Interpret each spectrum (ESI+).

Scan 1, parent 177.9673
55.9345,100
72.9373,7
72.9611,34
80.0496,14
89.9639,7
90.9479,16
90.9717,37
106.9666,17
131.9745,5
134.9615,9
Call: Reads as inorganic or metal-containing ion. Collision energy 40.

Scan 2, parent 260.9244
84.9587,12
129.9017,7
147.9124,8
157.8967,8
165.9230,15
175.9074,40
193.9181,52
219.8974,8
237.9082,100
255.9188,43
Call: Reads as inorganic or metal-containing ion. Collision energy 30.

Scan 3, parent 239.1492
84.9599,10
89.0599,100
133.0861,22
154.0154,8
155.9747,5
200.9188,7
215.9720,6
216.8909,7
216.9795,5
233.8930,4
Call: Tentatively pentaethylene glycol, OCCOCCOCCOCCOCCO or a related isomer (C10H22O6, [M+H]+). Class: Organooxygen compounds. Collision energy 25.
Peaks:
89.0599 C4H9O2+ (loss of C6H14O4)
133.0861 C6H13O3+ (loss of C4H10O3)
Candidates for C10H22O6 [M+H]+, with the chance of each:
pentaethylene glycol, OCCOCCOCCOCCOCCO, p=43%
not listed, p=57%

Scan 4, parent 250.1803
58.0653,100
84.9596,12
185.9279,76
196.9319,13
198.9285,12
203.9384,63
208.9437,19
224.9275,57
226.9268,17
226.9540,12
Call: The ion is C15H24NO2+. This scan alone may not settle the call. Some main peaks are unassigned, so the spectrum may be mixed. Collision energy 40.

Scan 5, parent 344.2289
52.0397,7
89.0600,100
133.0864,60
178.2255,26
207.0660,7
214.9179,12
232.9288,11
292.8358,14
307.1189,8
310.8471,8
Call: Tentatively heptaethylene glycol, OCCOCCOCCOCCOCCOCCOCCO (C14H30O8, [M+NH4]+). This scan alone may not settle the call. Collision energy 30.
Peaks:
89.0600 C4H9O2+
133.0864 C6H13O3+
Candidates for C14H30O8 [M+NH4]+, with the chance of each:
heptaethylene glycol, OCCOCCOCCOCCOCCOCCOCCO, p=55%
not listed, p=45%

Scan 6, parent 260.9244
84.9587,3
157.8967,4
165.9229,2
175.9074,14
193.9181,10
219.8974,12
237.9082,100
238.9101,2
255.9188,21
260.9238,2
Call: Reads as inorganic or metal-containing ion. Collision energy 25.

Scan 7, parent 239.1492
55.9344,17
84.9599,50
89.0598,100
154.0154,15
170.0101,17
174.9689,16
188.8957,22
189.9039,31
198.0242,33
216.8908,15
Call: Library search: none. No confident formula. By mass alone: 89.0598 C4H9O2+. Possible markers: 89.0598 (polyethylene glycol unit). Collision energy 40.

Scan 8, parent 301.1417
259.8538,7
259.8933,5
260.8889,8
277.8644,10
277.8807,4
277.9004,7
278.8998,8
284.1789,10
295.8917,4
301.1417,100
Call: Ion formula probably C16H22NaO4+. The call may need more than this one scan. Collision energy 10.

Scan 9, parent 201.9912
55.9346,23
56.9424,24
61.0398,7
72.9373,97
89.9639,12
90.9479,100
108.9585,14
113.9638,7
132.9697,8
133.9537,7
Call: Reads as inorganic or metal-containing ion. Collision energy 80.

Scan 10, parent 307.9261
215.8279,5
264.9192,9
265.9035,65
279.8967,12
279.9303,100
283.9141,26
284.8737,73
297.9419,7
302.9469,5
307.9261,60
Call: Reads as inorganic or metal-containing ion. Collision energy 10.

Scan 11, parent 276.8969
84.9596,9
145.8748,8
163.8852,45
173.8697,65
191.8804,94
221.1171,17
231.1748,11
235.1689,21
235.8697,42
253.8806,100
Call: Reads as inorganic or metal-containing ion. Collision energy 30.

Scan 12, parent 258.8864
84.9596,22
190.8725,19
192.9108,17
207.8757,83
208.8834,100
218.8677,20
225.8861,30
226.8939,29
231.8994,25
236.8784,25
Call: Reads as inorganic or metal-containing ion. Collision energy 30.

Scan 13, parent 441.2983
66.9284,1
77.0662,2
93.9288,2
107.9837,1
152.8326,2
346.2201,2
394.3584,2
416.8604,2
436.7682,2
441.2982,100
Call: Ion formula probably C26H42NaO4+. This scan alone may not settle the call. Collision energy 10.

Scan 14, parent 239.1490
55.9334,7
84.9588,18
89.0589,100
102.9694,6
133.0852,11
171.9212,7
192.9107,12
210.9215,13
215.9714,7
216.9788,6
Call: Likely formula C10H22O6 ([M+H]+, ion C10H23O6+). Collision energy 30.
Peaks:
89.0589 C4H9O2+ (loss of C6H14O4)
133.0852 C6H13O3+ (loss of C4H10O3)
Candidates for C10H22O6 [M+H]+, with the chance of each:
pentaethylene glycol, OCCOCCOCCOCCOCCO, p=43%
not listed, p=57%

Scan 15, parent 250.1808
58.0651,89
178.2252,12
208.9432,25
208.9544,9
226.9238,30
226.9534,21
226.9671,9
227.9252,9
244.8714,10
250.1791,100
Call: Ion formula probably C15H24NO2+. This scan alone may not settle the call. Collision energy 15.

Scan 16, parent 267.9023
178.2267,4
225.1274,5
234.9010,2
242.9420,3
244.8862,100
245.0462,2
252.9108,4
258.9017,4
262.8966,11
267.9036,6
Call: Reads as inorganic or metal-containing ion. Collision energy 15.

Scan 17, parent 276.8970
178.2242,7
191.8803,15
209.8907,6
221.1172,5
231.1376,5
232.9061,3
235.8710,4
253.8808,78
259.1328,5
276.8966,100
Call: Reads as inorganic or metal-containing ion. Collision energy 15.

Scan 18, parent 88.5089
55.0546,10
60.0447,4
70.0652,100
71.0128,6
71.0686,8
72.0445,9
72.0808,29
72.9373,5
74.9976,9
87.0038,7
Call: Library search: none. No confident formula. Collision energy 30.

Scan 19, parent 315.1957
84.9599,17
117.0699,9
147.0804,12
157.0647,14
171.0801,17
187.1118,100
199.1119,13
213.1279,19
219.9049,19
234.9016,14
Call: Likely CC(C)c1ccc2c(c1)C(=O)CC1C(C)(C(=O)O)CCCC21C or a close isomer (C20H26O3, [M+H]+). Class: Prenol lipids. Collision energy 60.
Peaks:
117.0699 C9H9+ (loss of C11H18O3)
147.0804 C10H11O+ (loss of C10H16O2)
157.0647 C11H9O+ (loss of C9H18O2)
171.0801 C12H11O+ (loss of C8H16O2)
187.1118 C13H15O+ (loss of C7H12O2)
199.1119 C14H15O+ (loss of C6H12O2)
213.1279 C15H17O+ (loss of C5H10O2)
Candidates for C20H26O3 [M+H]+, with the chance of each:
CC(C)c1ccc2c(c1)C(=O)CC1C(C)(C(=O)O)CCCC21C, p=43%
not listed, p=57%

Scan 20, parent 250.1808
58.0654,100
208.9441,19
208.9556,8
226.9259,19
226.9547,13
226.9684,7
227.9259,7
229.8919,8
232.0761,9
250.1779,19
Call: Tentatively N,O-Desmethyltramadol, CN(C)CC1CCCCC1(O)c1cccc(O)c1 (C15H23NO2, [M+H]+). This scan alone may not settle the call. Collision energy 20.
Peaks:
58.0654 C3H8N+ (loss of C12H16O2)
250.1779 C15H24NO2+ precursor
Candidates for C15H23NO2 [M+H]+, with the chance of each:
N,O-Desmethyltramadol, CN(C)CC1CCCCC1(O)c1cccc(O)c1, p=54%
COc1cccc(C2(O)CCCC2CN(C)C)c1, p=5%
not listed, p=41%

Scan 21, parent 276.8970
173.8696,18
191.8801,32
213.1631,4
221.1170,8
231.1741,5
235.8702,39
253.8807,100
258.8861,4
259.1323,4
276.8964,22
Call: Reads as inorganic or metal-containing ion. Collision energy 20.

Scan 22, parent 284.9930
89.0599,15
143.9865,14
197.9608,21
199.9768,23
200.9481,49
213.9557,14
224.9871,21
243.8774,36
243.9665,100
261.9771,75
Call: Reads as inorganic or metal-containing ion. Collision energy 20.

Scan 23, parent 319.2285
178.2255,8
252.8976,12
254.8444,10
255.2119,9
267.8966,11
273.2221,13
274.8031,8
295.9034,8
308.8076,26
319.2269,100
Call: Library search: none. No confident formula. Neutral losses: CH2O2 to 273.2221, CH2O2 + H2O to 255.2119. Collision energy 20.

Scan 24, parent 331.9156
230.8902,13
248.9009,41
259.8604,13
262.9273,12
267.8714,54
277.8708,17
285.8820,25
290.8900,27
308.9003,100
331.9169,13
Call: Reads as inorganic or metal-containing ion. Collision energy 20.

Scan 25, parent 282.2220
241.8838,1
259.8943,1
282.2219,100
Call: The ion is C20H28N+. This scan alone may not settle the call. Collision energy 10.

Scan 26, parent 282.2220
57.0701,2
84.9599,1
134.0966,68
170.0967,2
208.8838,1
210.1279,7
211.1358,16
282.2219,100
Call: Tentatively N-phenyl-4-(2,4,4-trimethylpentan-2-yl)aniline, CC(C)(C)CC(C)(C)c1ccc(Nc2ccccc2)cc1 (C20H27N, [M+H]+). Class: Benzene and substituted derivatives. Collision energy 40.
Peaks:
134.0966 C9H12N+ (loss of C11H16)
210.1279 C15H16N+ (loss of C5H12)
211.1358 C15H17N+•
282.2219 C20H28N+ precursor
Candidates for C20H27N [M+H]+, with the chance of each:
N-phenyl-4-(2,4,4-trimethylpentan-2-yl)aniline, CC(C)(C)CC(C)(C)c1ccc(Nc2ccccc2)cc1, p=57%
DBDPA, CC(C)(C)c1ccc(Nc2ccc(C(C)(C)C)cc2)cc1, p=10%
4-(2-methylheptan-2-yl)-N-phenylaniline, CCCCCC(C)(C)c1ccc(Nc2ccccc2)cc1, p=6%
not listed, p=27%

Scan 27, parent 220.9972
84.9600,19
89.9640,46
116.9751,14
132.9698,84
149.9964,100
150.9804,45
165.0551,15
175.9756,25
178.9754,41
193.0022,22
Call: Reads as inorganic or metal-containing ion. Collision energy 25.

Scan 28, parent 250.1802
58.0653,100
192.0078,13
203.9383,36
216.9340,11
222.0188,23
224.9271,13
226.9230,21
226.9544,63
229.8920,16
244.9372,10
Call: Tentatively N,O-Desmethyltramadol, CN(C)CC1CCCCC1(O)c1cccc(O)c1 (C15H23NO2, [M+H]+). Some main peaks are unassigned, so the spectrum may be mixed. Collision energy 25.

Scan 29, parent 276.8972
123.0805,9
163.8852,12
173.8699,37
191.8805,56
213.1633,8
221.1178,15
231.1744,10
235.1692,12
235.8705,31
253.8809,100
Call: Reads as inorganic or metal-containing ion. Collision energy 25.

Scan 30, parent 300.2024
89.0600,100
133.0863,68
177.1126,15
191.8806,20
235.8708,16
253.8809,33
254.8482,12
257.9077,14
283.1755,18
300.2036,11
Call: Tentatively Hexaethylene glycol, OCCOCCOCCOCCOCCOCCO or a related isomer (C12H26O7, [M+NH4]+). This scan alone may not settle the call. Collision energy 25.
Peaks:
89.0600 C4H9O2+
133.0863 C6H13O3+ (loss of C6H17NO4)
283.1755 C12H27O7+ (loss of NH3)
300.2036 C12H30NO7+ precursor
Candidates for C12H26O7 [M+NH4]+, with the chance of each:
Hexaethylene glycol, OCCOCCOCCOCCOCCOCCO, p=36%
not listed, p=64%

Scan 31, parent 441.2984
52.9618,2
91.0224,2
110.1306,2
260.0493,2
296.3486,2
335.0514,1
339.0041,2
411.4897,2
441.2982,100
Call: Ion formula probably C26H42NaO4+. This scan alone may not settle the call. Collision energy 15.

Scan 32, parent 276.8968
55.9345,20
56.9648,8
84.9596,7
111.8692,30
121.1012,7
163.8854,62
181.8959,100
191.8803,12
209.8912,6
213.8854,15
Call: Reads as inorganic or metal-containing ion. Collision energy 50.

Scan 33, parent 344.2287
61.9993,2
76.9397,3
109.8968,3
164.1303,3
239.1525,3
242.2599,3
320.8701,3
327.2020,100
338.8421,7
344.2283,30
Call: [M+NH4]+ of C14H30O8, probably heptaethylene glycol, OCCOCCOCCOCCOCCOCCOCCO. This scan alone may not settle the call. Collision energy 10.
Peaks:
327.2020 C14H31O8+ (loss of NH3)
344.2283 C14H34NO8+ precursor
Candidates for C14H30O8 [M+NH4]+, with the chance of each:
heptaethylene glycol, OCCOCCOCCOCCOCCOCCOCCO, p=83%
not listed, p=17%

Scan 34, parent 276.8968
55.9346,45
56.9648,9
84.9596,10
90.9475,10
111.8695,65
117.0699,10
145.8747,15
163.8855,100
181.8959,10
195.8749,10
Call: Reads as inorganic or metal-containing ion. Collision energy 60.

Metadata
Study organism: Homo sapiens
Title: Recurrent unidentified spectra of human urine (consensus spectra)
